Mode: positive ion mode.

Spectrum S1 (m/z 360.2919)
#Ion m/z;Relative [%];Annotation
360.292;77;precursor
268.228;4;
225.186;100;C14H25O2+
91.055;3;
Call: C23H38NO2+; most likely C23H38NO2 as [M]+. No structure assigned. Eluted at 4.2 min.

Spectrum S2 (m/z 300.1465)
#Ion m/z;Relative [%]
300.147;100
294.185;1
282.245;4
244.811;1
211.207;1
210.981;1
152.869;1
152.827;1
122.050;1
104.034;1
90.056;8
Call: By mass alone: 90.056 C3H8NO2+. Eluted at 5.2 min.

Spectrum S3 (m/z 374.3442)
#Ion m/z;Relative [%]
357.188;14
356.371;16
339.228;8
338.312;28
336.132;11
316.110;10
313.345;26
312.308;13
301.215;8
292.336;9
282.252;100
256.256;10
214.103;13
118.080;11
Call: Ion formula probably C25H44NO+. A better scan would help confirm this. Some main peaks are unassigned, so the spectrum may be mixed. Eluted at 5.5 min.

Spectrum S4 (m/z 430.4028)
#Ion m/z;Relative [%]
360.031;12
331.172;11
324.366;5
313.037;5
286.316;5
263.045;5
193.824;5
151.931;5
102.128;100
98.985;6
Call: Tentative formulas, best first: C24H52N3O3+ 0.09. By mass alone: 102.128 C6H16N+. Eluted at 6.7 min.

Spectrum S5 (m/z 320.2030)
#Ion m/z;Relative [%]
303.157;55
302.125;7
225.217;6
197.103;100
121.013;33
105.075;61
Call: Composition C22H26NO+; not identified further. A better scan would help confirm this. Some main peaks are unassigned, so the spectrum may be mixed. Eluted at 7.3 min.

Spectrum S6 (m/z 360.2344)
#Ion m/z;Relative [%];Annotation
360.235;7;precursor
315.176;100;C23H23O+ (C2H7N lost)
237.129;20;C17H17O+
Call: Ion formula probably C25H30NO+. Eluted at 8.3 min.

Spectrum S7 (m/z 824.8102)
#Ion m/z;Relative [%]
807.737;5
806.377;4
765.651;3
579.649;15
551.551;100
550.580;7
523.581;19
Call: Ion formula probably C52H106NO5+. Eluted at 29.3 min.

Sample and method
Organism: Homo sapiens
Instrument: LTQ Orbitrap Velos
Preparation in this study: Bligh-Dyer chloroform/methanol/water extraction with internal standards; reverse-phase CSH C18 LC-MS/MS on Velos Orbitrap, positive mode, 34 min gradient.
Treatment: viral protein S plasmid
Time: 48 h
Strain: HEK293T
Material: cells
Dataset: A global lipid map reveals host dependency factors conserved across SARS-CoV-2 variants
